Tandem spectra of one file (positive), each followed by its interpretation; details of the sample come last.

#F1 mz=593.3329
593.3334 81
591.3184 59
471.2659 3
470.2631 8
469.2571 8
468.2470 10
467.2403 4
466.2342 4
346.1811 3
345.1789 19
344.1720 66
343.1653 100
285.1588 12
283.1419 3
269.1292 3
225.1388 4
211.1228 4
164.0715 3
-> Likely formula C33H44N4O6 ([M+H]+, ion C33H45N4O6+). Likely class: Tetrapyrroles and derivatives. Retention 3.8 min.
Chance of each structure for C33H44N4O6 [M+H]+: CCC1=C(C)C(=O)NC1CC1=NC(=Cc2[nH]c(CC3NC(=O)C(CC)C3C)c(C)c2CCC(=O)O)C(CCC(=O)O)=C1C (in silico) 0.12; CCC=C(C)C(Cc1[nH]c(C=C2N=C(CC3NC(=O)C(C)=C3CC)C(C)=C2CCC(=O)O)c(CCC(=O)O)c1C)NC=O 0.04; not listed 0.84
Fragment ions: m/z 285.1588 C17H21N2O2+; m/z 343.1653 C19H23N2O4+; m/z 344.1720 C19H24N2O4+•; m/z 345.1789 C19H25N2O4+; m/z 468.2470 C26H34N3O5+ (loss of C7H11NO); m/z 469.2571 C28H37O6+ (loss of C5H8N4); m/z 470.2631 C26H36N3O5+ (loss of C7H9NO); m/z 593.3334 C33H45N4O6+ (precursor)

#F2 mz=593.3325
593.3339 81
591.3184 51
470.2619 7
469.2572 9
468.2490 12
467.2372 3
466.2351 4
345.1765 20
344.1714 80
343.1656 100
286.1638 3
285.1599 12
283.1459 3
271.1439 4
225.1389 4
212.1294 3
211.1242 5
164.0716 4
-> Likely formula C33H44N4O6 ([M+H]+, ion C33H45N4O6+). Likely class: Tetrapyrroles and derivatives. Retention 3.8 min.
Chance of each structure for C33H44N4O6 [M+H]+: CCC1=C(C)C(=O)NC1CC1=NC(=Cc2[nH]c(CC3NC(=O)C(CC)C3C)c(C)c2CCC(=O)O)C(CCC(=O)O)=C1C (in silico) 0.12; CCC=C(C)C(Cc1[nH]c(C=C2N=C(CC3NC(=O)C(C)=C3CC)C(C)=C2CCC(=O)O)c(CCC(=O)O)c1C)NC=O 0.04; not listed 0.84
Fragment ions: m/z 271.1439 C16H19N2O2+; m/z 285.1599 C17H21N2O2+; m/z 343.1656 C19H23N2O4+; m/z 344.1714 C19H24N2O4+•; m/z 468.2490 C26H34N3O5+ (loss of C7H11NO); m/z 469.2572 C28H37O6+ (loss of C5H8N4); m/z 593.3339 C33H45N4O6+ (precursor)

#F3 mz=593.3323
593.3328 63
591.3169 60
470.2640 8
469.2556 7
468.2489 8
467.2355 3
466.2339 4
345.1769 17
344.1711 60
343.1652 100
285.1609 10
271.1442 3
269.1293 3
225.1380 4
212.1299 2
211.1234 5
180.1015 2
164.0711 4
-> Likely formula C33H44N4O6 ([M+H]+, ion C33H45N4O6+). Retention 3.8 min.
Chance of each structure for C33H44N4O6 [M+H]+: CCC1=C(C)C(=O)NC1CC1=NC(=Cc2[nH]c(CC3NC(=O)C(CC)C3C)c(C)c2CCC(=O)O)C(CCC(=O)O)=C1C (in silico) 0.12; CCC=C(C)C(Cc1[nH]c(C=C2N=C(CC3NC(=O)C(C)=C3CC)C(C)=C2CCC(=O)O)c(CCC(=O)O)c1C)NC=O 0.04; not listed 0.84
Fragment ions: m/z 164.0711 C9H10NO2+; m/z 211.1234 C14H15N2+; m/z 343.1652 C19H23N2O4+; m/z 344.1711 C19H24N2O4+•; m/z 468.2489 C26H34N3O5+ (loss of C7H11NO); m/z 470.2640 C26H36N3O5+ (loss of C7H9NO); m/z 593.3328 C33H45N4O6+ (precursor)

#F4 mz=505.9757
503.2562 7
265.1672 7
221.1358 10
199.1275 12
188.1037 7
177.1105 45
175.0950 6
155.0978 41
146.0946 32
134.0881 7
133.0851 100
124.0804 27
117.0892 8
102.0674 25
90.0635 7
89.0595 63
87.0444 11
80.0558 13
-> Low-mass fragments fit 89.0595 C4H9O2+, 87.0444 C4H7O2+. Often a marker: 89.0595 (polyethylene glycol unit); isomers are possible. No formula scored well. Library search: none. Retention 3.8 min.

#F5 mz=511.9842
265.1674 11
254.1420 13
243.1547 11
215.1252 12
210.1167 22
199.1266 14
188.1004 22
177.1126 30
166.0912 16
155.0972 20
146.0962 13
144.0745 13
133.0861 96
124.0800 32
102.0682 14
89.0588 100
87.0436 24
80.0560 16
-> Low-mass fragments fit 146.0962 C10H12N+, 133.0861 C6H13O3+, 87.0436 C4H7O2+. Often a marker: 133.0861 (polyethylene glycol unit); isomers are possible. No formula scored well. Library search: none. Retention 3.8 min.

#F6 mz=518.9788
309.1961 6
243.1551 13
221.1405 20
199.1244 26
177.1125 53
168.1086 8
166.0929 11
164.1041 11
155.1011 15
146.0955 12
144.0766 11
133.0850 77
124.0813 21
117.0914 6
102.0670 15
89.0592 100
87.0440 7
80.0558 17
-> Low-mass fragments fit 146.0955 C10H12N+, 144.0766 C5H10N3O2+, 117.0914 C6H13O2+, 89.0592 C4H9O2+, 87.0440 C4H7O2+. Often a marker: 89.0592 (polyethylene glycol unit); isomers are possible. No formula scored well. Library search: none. Retention 3.8 min.

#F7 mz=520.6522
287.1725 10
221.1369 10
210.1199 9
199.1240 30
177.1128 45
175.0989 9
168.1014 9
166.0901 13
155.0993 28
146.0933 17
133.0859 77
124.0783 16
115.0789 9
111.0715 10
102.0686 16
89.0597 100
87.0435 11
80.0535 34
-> Low-mass fragments fit 133.0859 C6H13O3+, 89.0597 C4H9O2+, 87.0435 C4H7O2+. Often a marker: 133.0859 (polyethylene glycol unit), 89.0597 (polyethylene glycol unit); isomers are possible. No formula scored well. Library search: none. Retention 3.9 min.

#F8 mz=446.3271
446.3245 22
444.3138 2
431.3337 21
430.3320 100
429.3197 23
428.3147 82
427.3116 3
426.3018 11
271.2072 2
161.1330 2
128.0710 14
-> Ion formula C27H44NO4+; adduct and structure open. Retention 3.9 min.

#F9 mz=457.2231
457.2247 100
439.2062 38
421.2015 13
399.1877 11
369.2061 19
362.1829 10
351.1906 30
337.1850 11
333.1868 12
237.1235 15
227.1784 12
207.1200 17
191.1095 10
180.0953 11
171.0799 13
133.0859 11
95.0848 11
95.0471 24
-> Losses from the precursor: 2 H2O to 421.2015. Low-mass fragments fit 133.0859 C6H13O3+, 95.0848 C7H11+. Often a marker: 133.0859 (polyethylene glycol unit); isomers are possible. No formula scored well. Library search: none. Retention 3.9 min.

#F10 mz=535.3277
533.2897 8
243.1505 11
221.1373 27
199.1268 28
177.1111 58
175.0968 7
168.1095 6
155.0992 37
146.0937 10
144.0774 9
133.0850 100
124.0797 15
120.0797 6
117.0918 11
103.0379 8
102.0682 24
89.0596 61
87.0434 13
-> Ion formula probably C30H47O8+. This scan alone may not settle the call. Retention 3.9 min.
Fragment ions: m/z 87.0434 C4H7O2+; m/z 103.0379 C4H7O3+; m/z 117.0918 C6H13O2+; m/z 175.0968 C8H15O4+

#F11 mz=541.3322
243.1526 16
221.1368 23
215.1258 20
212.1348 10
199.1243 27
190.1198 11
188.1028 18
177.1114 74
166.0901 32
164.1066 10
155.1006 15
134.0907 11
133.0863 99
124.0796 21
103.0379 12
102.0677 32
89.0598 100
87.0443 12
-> Ion formula probably C27H50NaO9+. This spectrum alone may not be enough to confirm it. Retention 3.9 min.
Chance of each structure for C27H50O9 [M+Na]+: CCCCCCCCC(CC(=O)O)OC(=O)CC(CCCCCCC)OC1OC(C)C(O)C(O)C1O (in silico) 0.08; CCCCCCCC(CC(=O)OC)OC(=O)CC(CCCCCCC)OC1OC(C)C(O)C(O)C1O (in silico) 0.03; not listed 0.89
Fragment ions: m/z 87.0443 C4H7O2+; m/z 89.0598 C4H9O2+; m/z 103.0379 C4H7O3+; m/z 133.0863 C6H13O3+; m/z 177.1114 C8H17O4+; m/z 215.1258 C9H20NaO4+

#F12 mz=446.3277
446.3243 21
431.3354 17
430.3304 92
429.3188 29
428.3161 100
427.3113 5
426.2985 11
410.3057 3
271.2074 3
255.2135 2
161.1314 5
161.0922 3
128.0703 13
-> Ion formula C27H44NO4+; adduct and structure open. Retention 3.9 min.

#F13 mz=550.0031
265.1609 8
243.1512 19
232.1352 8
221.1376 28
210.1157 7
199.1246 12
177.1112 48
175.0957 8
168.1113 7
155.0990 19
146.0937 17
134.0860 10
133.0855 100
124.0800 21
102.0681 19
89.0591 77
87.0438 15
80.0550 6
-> Low-mass fragments fit 133.0855 C6H13O3+, 89.0591 C4H9O2+, 87.0438 C4H7O2+. Often a marker: 133.0855 (polyethylene glycol unit), 89.0591 (polyethylene glycol unit); isomers are possible. No formula scored well. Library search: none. Retention 3.9 min.

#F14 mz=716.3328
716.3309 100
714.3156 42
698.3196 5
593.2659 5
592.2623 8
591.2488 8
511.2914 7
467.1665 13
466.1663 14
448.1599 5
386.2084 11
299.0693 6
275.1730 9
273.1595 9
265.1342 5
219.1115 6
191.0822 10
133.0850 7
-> Losses from the precursor: H2O to 698.3196. No formula scored well. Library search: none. Retention 3.9 min.

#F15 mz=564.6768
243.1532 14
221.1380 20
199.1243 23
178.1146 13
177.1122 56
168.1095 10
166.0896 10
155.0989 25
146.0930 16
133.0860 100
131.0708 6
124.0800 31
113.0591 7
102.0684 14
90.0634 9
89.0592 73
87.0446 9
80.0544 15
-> Low-mass fragments fit 133.0860 C6H13O3+, 89.0592 C4H9O2+, 87.0446 C4H7O2+. Often a marker: 133.0860 (polyethylene glycol unit), 89.0592 (polyethylene glycol unit); isomers are possible. No formula scored well. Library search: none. Retention 3.9 min.

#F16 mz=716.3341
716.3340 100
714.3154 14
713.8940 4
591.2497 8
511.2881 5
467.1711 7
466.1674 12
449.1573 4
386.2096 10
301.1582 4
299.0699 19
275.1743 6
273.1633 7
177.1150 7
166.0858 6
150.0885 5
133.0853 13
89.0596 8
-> Low-mass fragments fit 89.0596 C4H9O2+. Often a marker: 89.0596 (polyethylene glycol unit); isomers are possible. No formula scored well. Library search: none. Retention 3.9 min.

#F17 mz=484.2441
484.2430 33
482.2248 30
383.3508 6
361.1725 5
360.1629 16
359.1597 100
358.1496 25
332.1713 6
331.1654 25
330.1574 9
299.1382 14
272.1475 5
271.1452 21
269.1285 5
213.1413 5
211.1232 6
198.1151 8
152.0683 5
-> Ion formula C26H34N3O6+; adduct and structure open. This scan alone may not settle the call. Retention 3.9 min.
Fragment ions: m/z 211.1232 C14H15N2+; m/z 269.1285 C16H17N2O2+; m/z 299.1382 C17H19N2O3+ (loss of C9H15NO3); m/z 331.1654 C18H23N2O4+ (loss of C8H11NO2); m/z 359.1597 C19H23N2O5+ (loss of C7H11NO); m/z 484.2430 C26H34N3O6+ (precursor)

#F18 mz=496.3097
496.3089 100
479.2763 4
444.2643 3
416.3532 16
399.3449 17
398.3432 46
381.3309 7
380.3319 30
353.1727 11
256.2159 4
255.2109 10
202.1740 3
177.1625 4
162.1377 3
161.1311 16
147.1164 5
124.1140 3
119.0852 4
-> Ion formula probably C27H46NO5S+. This scan alone may not settle the call. Retention 3.9 min.

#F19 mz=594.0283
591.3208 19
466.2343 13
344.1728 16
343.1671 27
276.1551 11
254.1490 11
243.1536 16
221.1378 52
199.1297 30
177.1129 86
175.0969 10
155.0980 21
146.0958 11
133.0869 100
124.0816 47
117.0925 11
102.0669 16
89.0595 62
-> Low-mass fragments fit 146.0958 C10H12N+, 89.0595 C4H9O2+. Often a marker: 89.0595 (polyethylene glycol unit); isomers are possible. No formula scored well. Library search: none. Retention 4.0 min.

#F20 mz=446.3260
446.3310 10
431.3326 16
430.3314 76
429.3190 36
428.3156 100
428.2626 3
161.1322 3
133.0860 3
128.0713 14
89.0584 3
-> Ion formula C27H44NO4+; adduct and structure open. Retention 4.0 min.

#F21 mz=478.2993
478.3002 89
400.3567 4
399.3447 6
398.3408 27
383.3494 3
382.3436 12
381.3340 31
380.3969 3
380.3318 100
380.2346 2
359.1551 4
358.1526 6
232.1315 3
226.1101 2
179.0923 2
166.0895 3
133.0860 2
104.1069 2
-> Ion formula probably C27H44NO4S+. Likely class: Steroids and steroid derivatives. Retention 4.0 min.
Fragment ions: m/z 380.3318 C27H42N+ (loss of H2O4S); m/z 398.3408 C27H44NO+ (loss of SO3); m/z 478.3002 C27H44NO4S+ (precursor)

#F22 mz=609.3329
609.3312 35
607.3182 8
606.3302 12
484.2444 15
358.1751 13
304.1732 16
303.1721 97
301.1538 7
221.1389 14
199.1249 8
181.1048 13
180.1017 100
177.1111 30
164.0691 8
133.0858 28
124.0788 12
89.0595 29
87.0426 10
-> Low-mass fragments fit 133.0858 C6H13O3+, 89.0595 C4H9O2+. Often a marker: 133.0858 (polyethylene glycol unit), 89.0595 (polyethylene glycol unit); isomers are possible. No formula scored well. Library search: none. Retention 4.0 min.

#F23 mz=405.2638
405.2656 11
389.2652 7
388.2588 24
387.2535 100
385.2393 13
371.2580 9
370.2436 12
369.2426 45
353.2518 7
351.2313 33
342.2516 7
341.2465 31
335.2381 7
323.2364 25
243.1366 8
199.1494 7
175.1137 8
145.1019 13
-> Likely formula C24H36O5 ([M+H]+, ion C24H37O5+). Likely class: Steroids and steroid derivatives. Retention 4.0 min.
Chance of each structure for C24H36O5 [M+H]+: 7beta-hydroxy-3,12-dioxo-5beta-cholan-24-oate, CC(CCC(=O)O)C1CCC2C3C(O)CC4CC(=O)CCC4(C)C3CC(=O)C12C 0.19; 3alpha-Hydroxy-1,7-dioxo-5beta-cholan-24-oic Acid, CC(CCC(=O)O)C1CCC2C3C(=O)CC4CC(O)CC(=O)C4(C)C3CCC12C 0.05; 6,7-diketolithocholic acid, CC(CCC(=O)O)C1CCC2C3C(=O)C(=O)C4CC(O)CCC4(C)C3CCC12C 0.05; 2beta,3beta-Dihydroxy-6-oxo-5alpha-chol-7-en-24-oic acid, CC(CCC(=O)O)C1CCC2C3=CC(=O)C4CC(O)C(O)CC4(C)C3CCC21C 0.03; not listed 0.68
Fragment ions: m/z 145.1019 C11H13+; m/z 243.1366 C16H19O2+ (loss of C8H18O3); m/z 323.2364 C23H31O+ (loss of CH6O4); m/z 341.2465 C23H33O2+ (loss of CH2O2 + H2O); m/z 351.2313 C24H31O2+ (loss of 3 H2O); m/z 369.2426 C24H33O3+ (loss of 2 H2O); m/z 387.2535 C24H35O4+ (loss of H2O); m/z 405.2656 C24H37O5+ (precursor)

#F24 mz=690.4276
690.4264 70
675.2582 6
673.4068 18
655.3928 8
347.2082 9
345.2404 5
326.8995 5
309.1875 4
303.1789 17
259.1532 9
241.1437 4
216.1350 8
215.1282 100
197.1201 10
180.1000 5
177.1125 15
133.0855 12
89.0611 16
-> Likely formula C31H60O15 ([M+NH4]+, ion C31H64NO15+). Retention 4.0 min.
Chance of each structure for C31H60O15 [M+NH4]+: O=C(O)CCCCCCCC(=O)OCCOCCOCCOCCOCCOCCOCCOCCOCCOCCOCCO (in silico) 0.19; not listed 0.81
Fragment ions: m/z 133.0855 C6H13O3+; m/z 177.1125 C8H17O4+; m/z 197.1201 C14H15N+•; m/z 215.1282 C11H19O4+; m/z 241.1437 C13H21O4+; m/z 259.1532 C13H23O5+; m/z 303.1789 C15H27O6+; m/z 345.2404 C22H33O3+; m/z 690.4264 C31H64NO15+ (precursor)

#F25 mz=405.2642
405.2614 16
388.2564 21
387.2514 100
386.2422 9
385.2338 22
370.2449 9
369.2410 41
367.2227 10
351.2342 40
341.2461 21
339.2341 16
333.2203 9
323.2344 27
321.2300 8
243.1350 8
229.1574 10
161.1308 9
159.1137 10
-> Likely formula C24H36O5 ([M+H]+, ion C24H37O5+). This scan alone may not settle the call. Retention 4.0 min.
Chance of each structure for C24H36O5 [M+H]+: 2beta,3beta-Dihydroxy-6-oxo-5alpha-chol-7-en-24-oic acid, CC(CCC(=O)O)C1CCC2C3=CC(=O)C4CC(O)C(O)CC4(C)C3CCC21C 0.18; 7beta-hydroxy-3,12-dioxo-5beta-cholan-24-oate, CC(CCC(=O)O)C1CCC2C3C(O)CC4CC(=O)CCC4(C)C3CC(=O)C12C 0.10; 3alpha-Hydroxy-1,7-dioxo-5beta-cholan-24-oic Acid, CC(CCC(=O)O)C1CCC2C3C(=O)CC4CC(O)CC(=O)C4(C)C3CCC12C 0.07; not listed 0.65
Fragment ions: m/z 229.1574 C16H21O+ (loss of C8H16O4); m/z 333.2203 C24H29O+ (loss of H8O4); m/z 341.2461 C23H33O2+ (loss of CH2O2 + H2O); m/z 369.2410 C24H33O3+ (loss of 2 H2O); m/z 387.2514 C24H35O4+ (loss of H2O); m/z 405.2614 C24H37O5+ (precursor)

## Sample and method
Species: Homo sapiens
Instrument: maXis
Study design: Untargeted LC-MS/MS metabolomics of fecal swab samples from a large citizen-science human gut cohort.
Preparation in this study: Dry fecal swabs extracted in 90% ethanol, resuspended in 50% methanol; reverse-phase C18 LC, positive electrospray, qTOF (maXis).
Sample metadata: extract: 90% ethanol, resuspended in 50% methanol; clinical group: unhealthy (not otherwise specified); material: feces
Project: AmericanGut3K dataset
